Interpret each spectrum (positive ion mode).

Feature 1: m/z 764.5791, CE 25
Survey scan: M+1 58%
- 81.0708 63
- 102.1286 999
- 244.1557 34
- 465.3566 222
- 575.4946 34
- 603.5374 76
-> Low-mass fragments fit 102.1286 C6H16N+, 81.0708 C6H9+. Formula: undetermined. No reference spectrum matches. Retention 766 s.

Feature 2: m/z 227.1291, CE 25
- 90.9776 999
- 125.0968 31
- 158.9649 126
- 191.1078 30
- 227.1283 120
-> Ion formula probably C12H19O4+. Possibly formed in the source. Some main peaks are unassigned, so the spectrum may be mixed. The spectrum may be mixed. Retention 770 s.

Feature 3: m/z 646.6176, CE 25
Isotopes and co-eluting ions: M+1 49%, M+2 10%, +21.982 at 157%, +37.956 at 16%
- 250.2533 83
- 252.2699 51 "C17H34N+"
- 262.2540 999
- 264.2697 856 "C18H34N+"
- 280.2660 146 "C18H34NO+"
- 282.2793 136
- 458.7285 30
- 598.5948 45 "C41H76NO+ (loss of CH4O2)"
- 610.5898 63
- 628.6068 196 "C42H78NO2+ (loss of H2O)"
-> The ion is C42H80NO3+. Likely class: Sphingolipids. Retention 773 s.

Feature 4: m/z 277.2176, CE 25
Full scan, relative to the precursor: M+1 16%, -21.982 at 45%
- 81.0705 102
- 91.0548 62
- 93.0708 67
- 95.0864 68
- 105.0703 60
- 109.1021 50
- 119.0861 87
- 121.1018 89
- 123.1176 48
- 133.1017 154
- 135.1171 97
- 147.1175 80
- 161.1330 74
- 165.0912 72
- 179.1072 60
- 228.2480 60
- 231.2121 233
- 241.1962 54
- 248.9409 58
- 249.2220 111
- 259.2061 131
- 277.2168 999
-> Mass differences fit 2 H2O to 241.1962, CH2O2 to 231.2121. Low-mass fragments fit 147.1175 C11H15+, 133.1017 C10H13+, 123.1176 C9H15+, 121.1018 C9H13+, 119.0861 C9H11+, 109.1021 C8H13+, 105.0703 C8H9+, 95.0864 C7H11+, 93.0708 C7H9+, 91.0548 C7H7+, 81.0705 C6H9+. Commonly read as 91.0548 (benzyl or tropylium), though other structures fit. Formula: undetermined. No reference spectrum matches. Retention 776 s.

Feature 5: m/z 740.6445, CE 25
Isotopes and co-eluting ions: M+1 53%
- 83.0865 40
- 95.0866 38
- 109.1020 135 "C8H13+"
- 155.1080 41 "C9H15O2+"
- 173.1172 108
- 239.2380 69 "C16H31O+"
- 467.3754 999 "C28H51O5+"
- 467.4543 30
- 551.5066 338 "C35H67O4+"
-> Ion formula probably C44H86NO7+. Retention 786 s.

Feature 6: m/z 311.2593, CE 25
- 81.0708 628 "C6H9+"
- 83.0864 288 "C6H11+"
- 93.0709 268 "C7H9+"
- 95.0868 602 "C7H11+"
- 107.0865 219 "C8H11+"
- 109.1019 453 "C8H13+"
- 111.0811 230 "C7H11O+"
- 121.1020 380 "C9H13+"
- 123.1174 324 "C9H15+"
- 135.1177 300 "C10H15+"
- 141.1279 365 "C9H17O+"
- 142.9390 522
- 161.1331 214 "C12H17+"
- 164.9215 999
- 183.1389 238 "C11H19O2+"
- 193.1601 194 "C13H21O+"
- 261.2214 199
- 275.2011 933
- 279.2319 679
- 293.2137 923
- 293.2479 194
- 311.2595 459 "precursor"
-> Ion formula probably C19H35O3+. This spectrum alone may not be enough to confirm it. The spectrum may be mixed. Retention 791 s.

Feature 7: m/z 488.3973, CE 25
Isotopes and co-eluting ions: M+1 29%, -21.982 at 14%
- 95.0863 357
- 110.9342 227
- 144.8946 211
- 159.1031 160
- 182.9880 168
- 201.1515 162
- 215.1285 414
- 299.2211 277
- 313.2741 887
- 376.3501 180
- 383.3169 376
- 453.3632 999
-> Ion formula probably C27H54NO6+. This spectrum alone may not be enough to confirm it. Retention 794 s.

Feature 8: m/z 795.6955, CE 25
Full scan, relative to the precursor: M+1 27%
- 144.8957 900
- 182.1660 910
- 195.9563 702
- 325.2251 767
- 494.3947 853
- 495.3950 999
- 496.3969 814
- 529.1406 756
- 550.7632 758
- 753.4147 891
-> The ion is C48H92NO7+. The selected precursor is its M+1 isotope peak. Retention 795 s.

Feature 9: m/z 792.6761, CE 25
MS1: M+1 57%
- 81.0708 40 "C6H9+"
- 83.0863 30
- 95.0862 37
- 109.1022 108 "C8H13+"
- 135.1173 32
- 155.1073 31
- 173.1174 63
- 265.2546 68 "C18H33O+"
- 493.3910 999 "C30H53O5+"
- 519.4063 55
- 603.5371 360
-> C48H90NO7+; most likely C48H86O7 as [M+NH4]+. No structure assigned. Likely class: Glycerolipids. Retention 797 s.

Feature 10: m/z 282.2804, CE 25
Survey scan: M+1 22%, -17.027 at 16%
- 81.0706 76 "C6H9+"
- 83.0863 150 "C6H11+"
- 90.9775 124
- 95.0863 69 "C7H11+"
- 97.0655 48 "C6H9O+"
- 97.1018 137 "C7H13+"
- 109.1018 81 "C8H13+"
- 110.0258 49
- 111.1176 116 "C8H15+"
- 114.0916 43 "C6H12NO+"
- 121.1022 88 "C9H13+"
- 123.1172 65 "C9H15+"
- 125.0970 48 "C8H13O+"
- 128.1077 79 "C7H14NO+"
- 135.1173 64 "C10H15+"
- 149.1338 78 "C11H17+"
- 153.1277 49 "C10H17O+"
- 163.1491 52
- 214.0070 133
- 247.2422 193
- 265.2544 180 "C18H33O+ (loss of NH3)"
- 282.2801 999 "precursor"
-> The ion is C18H36NO+. Likely class: Fatty Acyls. Retention 812 s.

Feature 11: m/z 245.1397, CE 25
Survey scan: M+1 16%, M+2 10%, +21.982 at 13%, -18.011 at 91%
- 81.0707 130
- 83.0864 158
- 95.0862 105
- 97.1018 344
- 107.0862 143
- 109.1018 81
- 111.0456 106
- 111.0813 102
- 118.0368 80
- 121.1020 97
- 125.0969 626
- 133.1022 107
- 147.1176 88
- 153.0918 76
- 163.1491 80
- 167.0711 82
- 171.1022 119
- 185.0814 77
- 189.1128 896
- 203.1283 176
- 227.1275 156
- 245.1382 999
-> Mass differences fit C6H10O5 to 83.0864. Low-mass fragments fit 125.0969 C8H13O+, 121.1020 C9H13+, 111.0813 C7H11O+, 111.0456 C6H7O2+, 109.1018 C8H13+, 107.0862 C8H11+, 97.1018 C7H13+, 95.0862 C7H11+, 83.0864 C6H11+, 81.0707 C6H9+. Formula: undetermined. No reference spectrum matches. Retention 820 s.

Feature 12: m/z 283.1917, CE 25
- 81.0706 536 "C6H9+"
- 83.0866 325 "C6H11+"
- 89.0608 925
- 95.0863 650 "C7H11+"
- 97.1021 270 "C7H13+"
- 107.0866 387 "C8H11+"
- 109.0654 318 "C7H9O+"
- 109.1019 730 "C8H13+"
- 111.0813 257 "C7H11O+"
- 113.0968 247 "C7H13O+"
- 121.1016 269 "C9H13+"
- 123.1175 225 "C9H15+"
- 133.0864 507
- 135.1172 308 "C10H15+"
- 141.1279 272 "C9H17O+"
- 153.0914 224 "C9H13O2+"
- 156.9492 275
- 219.1756 244 "C15H23O+ (loss of CH2O2 + H2O)"
- 247.1699 999
- 265.1810 862 "C16H25O3+ (loss of H2O)"
- 265.2172 545
- 283.1932 235 "precursor"
-> C16H27O4+; most likely C16H26O4 as [M+H]+. No structure assigned. The spectrum may be mixed. Retention 822 s.

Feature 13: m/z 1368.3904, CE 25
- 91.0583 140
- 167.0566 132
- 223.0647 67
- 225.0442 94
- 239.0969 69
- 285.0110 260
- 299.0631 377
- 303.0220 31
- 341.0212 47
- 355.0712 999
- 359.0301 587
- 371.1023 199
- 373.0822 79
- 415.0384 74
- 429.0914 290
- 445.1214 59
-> Likely siloxane background ion. Retention 827 s.

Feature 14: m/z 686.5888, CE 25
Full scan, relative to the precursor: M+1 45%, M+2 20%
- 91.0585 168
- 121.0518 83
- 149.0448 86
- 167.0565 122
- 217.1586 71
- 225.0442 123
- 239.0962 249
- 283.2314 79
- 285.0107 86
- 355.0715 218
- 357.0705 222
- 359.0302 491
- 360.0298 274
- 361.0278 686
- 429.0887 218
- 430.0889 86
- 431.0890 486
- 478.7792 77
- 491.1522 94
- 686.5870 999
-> The ion is C42H81KNO3+. This ion alone may not settle the call. Retention 829 s.

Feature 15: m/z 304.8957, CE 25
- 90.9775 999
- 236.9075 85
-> Likely inorganic or metal-containing ion. A better scan would help confirm this. Retention 831 s.

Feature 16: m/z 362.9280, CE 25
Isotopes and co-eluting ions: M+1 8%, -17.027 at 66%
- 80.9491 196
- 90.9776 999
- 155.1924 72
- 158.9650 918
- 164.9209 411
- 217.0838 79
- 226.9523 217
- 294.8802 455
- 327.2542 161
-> Likely inorganic or metal-containing ion. Retention 853 s.

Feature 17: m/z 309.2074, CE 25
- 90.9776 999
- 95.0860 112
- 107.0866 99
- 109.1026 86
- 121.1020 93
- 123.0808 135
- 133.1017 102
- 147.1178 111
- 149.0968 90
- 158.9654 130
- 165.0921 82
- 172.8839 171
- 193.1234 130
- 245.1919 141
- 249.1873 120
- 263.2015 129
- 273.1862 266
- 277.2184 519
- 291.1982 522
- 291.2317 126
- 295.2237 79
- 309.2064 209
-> The ion is C18H29O4+. The spectrum may be mixed. Retention 859 s.

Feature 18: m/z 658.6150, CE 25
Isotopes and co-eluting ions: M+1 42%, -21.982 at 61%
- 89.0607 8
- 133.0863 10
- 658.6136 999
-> Tentatively the lipid Cer 41:1;O2 (C41H81NO3, [M+Na]+). Retention 862 s.

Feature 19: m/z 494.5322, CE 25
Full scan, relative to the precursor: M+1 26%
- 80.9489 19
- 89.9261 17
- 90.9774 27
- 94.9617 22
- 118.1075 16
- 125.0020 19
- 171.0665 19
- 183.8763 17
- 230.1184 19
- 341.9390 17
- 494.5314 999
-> Likely inorganic or metal-containing ion. Retention 866 s.

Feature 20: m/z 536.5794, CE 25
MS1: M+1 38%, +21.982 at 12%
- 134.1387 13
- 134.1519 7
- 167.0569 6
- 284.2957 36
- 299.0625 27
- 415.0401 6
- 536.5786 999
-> Likely siloxane background ion. Retention 867 s.

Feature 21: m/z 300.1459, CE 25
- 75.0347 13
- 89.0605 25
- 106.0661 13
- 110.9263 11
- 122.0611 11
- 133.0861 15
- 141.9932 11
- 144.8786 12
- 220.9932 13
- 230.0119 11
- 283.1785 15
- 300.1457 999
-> Ion formula probably C14H22NO6+. This spectrum alone may not be enough to confirm it. The spectrum may be mixed. Retention 875 s.

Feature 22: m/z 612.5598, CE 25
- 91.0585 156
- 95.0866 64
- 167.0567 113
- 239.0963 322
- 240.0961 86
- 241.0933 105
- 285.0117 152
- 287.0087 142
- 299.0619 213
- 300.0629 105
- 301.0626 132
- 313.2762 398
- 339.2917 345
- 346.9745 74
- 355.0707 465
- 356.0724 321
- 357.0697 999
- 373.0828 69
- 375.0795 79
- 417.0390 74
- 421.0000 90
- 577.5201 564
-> The ion is C37H74NO5+. Some main peaks are unassigned, so the spectrum may be mixed. The spectrum may be mixed. Retention 885 s.

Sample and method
Sample origin: Mus musculus
Instrument: Thermo Q Exactive Plus Orbitrap
Study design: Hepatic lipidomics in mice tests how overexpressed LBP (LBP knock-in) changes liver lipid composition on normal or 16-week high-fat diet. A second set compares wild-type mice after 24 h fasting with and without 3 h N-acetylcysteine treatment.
Run details: material: liver; treatment: high-fat diet; method: positive mode, reversed phase C18; genotype: LBP overexpression knock-in (LBP KI/KI); time: 16 weeks
Title: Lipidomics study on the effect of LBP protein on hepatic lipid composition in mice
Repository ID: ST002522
